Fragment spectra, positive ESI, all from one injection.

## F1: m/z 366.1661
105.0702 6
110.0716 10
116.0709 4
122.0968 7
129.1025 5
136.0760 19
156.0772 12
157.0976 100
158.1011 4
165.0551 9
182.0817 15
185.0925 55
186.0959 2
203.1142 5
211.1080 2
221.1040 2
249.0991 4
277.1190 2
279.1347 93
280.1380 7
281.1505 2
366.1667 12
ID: Tentatively Ser-Pro-Tyr, NC(CO)C(=O)N1CCCC1C(=O)NC(Cc1ccc(O)cc1)C(=O)O or a related isomer (C17H23N3O6, [M+H]+). RT 40 s.
Ranked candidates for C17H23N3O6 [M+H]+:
- Ser-Pro-Tyr, NC(CO)C(=O)N1CCCC1C(=O)NC(Cc1ccc(O)cc1)C(=O)O, p=0.65
- none of these, p=0.35
Annotated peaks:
- m/z 366.1667 precursor
- m/z 279.1347 C14H19N2O4+
- m/z 185.0925 C8H13N2O3+
- m/z 182.0817 C9H12NO3+
- m/z 165.0551 C9H9O3+
- m/z 157.0976 C7H13N2O2+
- m/z 156.0772 C6H10N3O2+
- m/z 136.0760 C8H10NO+
- m/z 129.1025 C6H13N2O+
- m/z 122.0968 C8H12N+
- m/z 110.0716 C5H8N3+
- m/z 105.0702 C8H9+

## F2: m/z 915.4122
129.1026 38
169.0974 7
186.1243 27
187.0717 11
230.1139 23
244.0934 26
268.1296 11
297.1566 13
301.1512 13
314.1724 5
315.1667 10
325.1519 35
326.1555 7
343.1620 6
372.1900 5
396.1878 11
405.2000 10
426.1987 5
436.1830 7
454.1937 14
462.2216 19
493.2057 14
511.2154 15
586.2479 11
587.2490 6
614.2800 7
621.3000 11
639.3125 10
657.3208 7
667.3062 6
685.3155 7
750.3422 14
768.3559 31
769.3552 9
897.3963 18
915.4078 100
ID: Precursor loses C6H10O4 to 769.3552. Small ions: 129.1026 C6H13N2O+. RT 82 s.

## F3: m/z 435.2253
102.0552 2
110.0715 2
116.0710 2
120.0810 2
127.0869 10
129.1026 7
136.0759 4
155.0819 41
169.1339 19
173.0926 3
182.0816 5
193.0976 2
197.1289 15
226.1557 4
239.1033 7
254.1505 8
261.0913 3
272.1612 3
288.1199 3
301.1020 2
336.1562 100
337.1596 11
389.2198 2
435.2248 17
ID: Likely formula C21H30N4O6 ([M+H]+, ion C21H31N4O6+). RT 105 s.
Ranked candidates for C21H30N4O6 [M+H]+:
- CC(C)C(N)C(=O)N1CCCC1C(=O)NCC(=O)NC(Cc1ccc(O)cc1)C(=O)O (in silico), p=0.10
- none of these, p=0.90
Annotated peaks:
- m/z 435.2248 precursor
- m/z 336.1562 C16H22N3O5+
- m/z 254.1505 C12H20N3O3+
- m/z 239.1033 C11H15N2O4+
- m/z 197.1289 C10H17N2O2+
- m/z 182.0816 C9H12NO3+
- m/z 169.1339 C9H17N2O+
- m/z 155.0819 C7H11N2O2+
- m/z 136.0759 C8H10NO+
- m/z 129.1026 C6H13N2O+
- m/z 127.0869 C6H11N2O+

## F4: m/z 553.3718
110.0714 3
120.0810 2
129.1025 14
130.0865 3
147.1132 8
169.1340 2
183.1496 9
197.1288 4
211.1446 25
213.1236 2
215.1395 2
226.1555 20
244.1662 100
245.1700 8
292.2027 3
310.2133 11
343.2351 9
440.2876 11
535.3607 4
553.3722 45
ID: Likely formula C27H48N6O6 ([M+H]+, ion C27H49N6O6+). Class: Polypeptides. RT 105 s.
Ranked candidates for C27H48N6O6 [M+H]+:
- CCC(C)C(NC(=O)C1CCCN1)C(=O)NC(C(=O)N1CCCC1C(=O)NC(CCCCN)C(=O)O)C(C)C (in silico), p=0.08
- CC(C)CC(NC(=O)C(NC(=O)C1CCCN1)C(C)C)C(=O)N1CCCC1C(=O)NC(CCCCN)C(=O)O (in silico), p=0.05
- none of these, p=0.87
Annotated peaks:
- m/z 553.3722 precursor
- m/z 440.2876 C21H38N5O5+
- m/z 343.2351 C16H31N4O4+
- m/z 310.2133 C16H28N3O3+
- m/z 244.1662 C11H22N3O3+
- m/z 226.1555 C11H20N3O2+
- m/z 211.1446 C11H19N2O2+
- m/z 183.1496 C10H19N2O+
- m/z 147.1132 C6H15N2O2+
- m/z 129.1025 C6H13N2O+

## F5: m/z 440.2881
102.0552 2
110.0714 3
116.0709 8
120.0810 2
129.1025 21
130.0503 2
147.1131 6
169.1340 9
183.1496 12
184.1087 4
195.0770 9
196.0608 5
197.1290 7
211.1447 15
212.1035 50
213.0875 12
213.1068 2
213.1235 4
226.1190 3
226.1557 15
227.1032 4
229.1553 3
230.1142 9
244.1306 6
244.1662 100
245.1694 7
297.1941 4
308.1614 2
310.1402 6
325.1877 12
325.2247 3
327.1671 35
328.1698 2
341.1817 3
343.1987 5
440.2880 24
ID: Likely formula C21H37N5O5 ([M+H]+, ion C21H38N5O5+). RT 106 s.
Ranked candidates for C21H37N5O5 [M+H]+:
- CC(C)C(NC(=O)C1CCCN1)C(=O)N1CCCC1C(=O)NC(CCCCN)C(=O)O (in silico), p=0.10
- none of these, p=0.90
Annotated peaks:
- m/z 440.2880 precursor
- m/z 343.1987 C15H27N4O5+
- m/z 327.1671 C14H23N4O5+
- m/z 325.1877 C15H25N4O4+
- m/z 310.1402 C14H20N3O5+
- m/z 244.1662 C11H22N3O3+
- m/z 230.1142 C9H16N3O4+
- m/z 227.1032 C10H15N2O4+
- m/z 226.1557 C11H20N3O2+
- m/z 213.0875 C9H13N2O4+
- m/z 212.1035 C9H14N3O3+
- m/z 211.1447 C11H19N2O2+
- m/z 197.1290 C10H17N2O2+
- m/z 195.0770 C9H11N2O3+
- m/z 183.1496 C10H19N2O+
- m/z 169.1340 C9H17N2O+
- m/z 147.1131 C6H15N2O2+
- m/z 129.1025 C6H13N2O+
- m/z 116.0709 C5H10NO2+

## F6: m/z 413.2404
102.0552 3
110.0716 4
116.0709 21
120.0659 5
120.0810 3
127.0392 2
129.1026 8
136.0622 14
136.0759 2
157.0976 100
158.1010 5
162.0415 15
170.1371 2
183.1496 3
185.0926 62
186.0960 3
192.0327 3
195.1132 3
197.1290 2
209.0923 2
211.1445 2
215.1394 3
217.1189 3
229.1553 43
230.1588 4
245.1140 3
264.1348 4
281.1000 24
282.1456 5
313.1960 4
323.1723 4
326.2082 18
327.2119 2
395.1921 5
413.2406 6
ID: Best ion formula, uncertain: C19H33N4O6+. RT 107 s.
Annotated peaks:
- m/z 413.2406 precursor
- m/z 326.2082 C16H28N3O4+
- m/z 323.1723 C15H23N4O4+
- m/z 282.1456 C13H20N3O4+
- m/z 281.1000 C12H15N3O5+•
- m/z 229.1553 C11H21N2O3+
- m/z 185.0926 C8H13N2O3+
- m/z 162.0415 C8H6N2O2+•
- m/z 157.0976 C7H13N2O2+
- m/z 136.0622 C7H8N2O+•
- m/z 129.1026 C6H13N2O+
- m/z 120.0659 C4H10NO3+
- m/z 116.0709 C5H10NO2+

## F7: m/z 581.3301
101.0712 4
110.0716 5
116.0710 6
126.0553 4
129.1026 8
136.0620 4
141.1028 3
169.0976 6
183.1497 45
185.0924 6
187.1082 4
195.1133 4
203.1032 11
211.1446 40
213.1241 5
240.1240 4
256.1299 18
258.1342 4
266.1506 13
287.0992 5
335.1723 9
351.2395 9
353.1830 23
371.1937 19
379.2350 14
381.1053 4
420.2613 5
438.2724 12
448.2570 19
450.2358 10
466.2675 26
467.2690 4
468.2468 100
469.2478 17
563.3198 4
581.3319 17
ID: Small ions: 129.1026 C6H13N2O+, 116.0710 C5H10NO2+. RT 109 s.

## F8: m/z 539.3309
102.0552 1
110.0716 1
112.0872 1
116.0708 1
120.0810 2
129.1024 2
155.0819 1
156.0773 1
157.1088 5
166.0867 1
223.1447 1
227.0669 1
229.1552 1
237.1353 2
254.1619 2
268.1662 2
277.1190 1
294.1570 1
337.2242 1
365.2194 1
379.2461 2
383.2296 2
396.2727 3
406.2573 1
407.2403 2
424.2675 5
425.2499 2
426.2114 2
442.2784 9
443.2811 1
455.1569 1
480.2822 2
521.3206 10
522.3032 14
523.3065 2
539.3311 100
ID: Precursor loses NH3 to 522.3032, H2O to 521.3206. Tentative formulas, best first: C24H43N8O6+ 0.84; C23H47N4O10+ 0.15. Top candidate: [M+H]+ of C24H42N8O6. Under C24H43N8O6+: assigned ions: 522.3032 C24H40N7O6+, 521.3206 C24H41N8O5+, 480.2822 C23H38N5O6+, 442.2784 C19H36N7O5+, 426.2114 C17H28N7O6+, 425.2499 C19H33N6O5+, 407.2403 C19H31N6O4+, 383.2296 C18H31N4O5+, 365.2194 C18H29N4O4+, 337.2242 C17H29N4O3+, 294.1570 C13H20N5O3+, 268.1662 C13H22N3O3+, 254.1619 C11H20N5O2+, 237.1353 C11H17N4O2+, 229.1552 C11H21N2O3+, 223.1447 C12H19N2O2+, 166.0867 C9H12NO2+, 157.1088 C6H13N4O+, 156.0773 C6H10N3O2+, 155.0819 C7H11N2O2+, 129.1024 C6H13N2O+, 120.0810 C8H10N+, 116.0708 C5H10NO2+, 112.0872 C5H10N3+, 110.0716 C5H8N3+, 102.0552 C4H8NO2+. RT 112 s.

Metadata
Organism: Streptomyces sp.
Mass spectrometer: Q Exactive
Extract: methanol
Method: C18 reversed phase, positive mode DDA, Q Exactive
Time: 14 days
Material: culture extract
Medium: ISP-2 agar
Study: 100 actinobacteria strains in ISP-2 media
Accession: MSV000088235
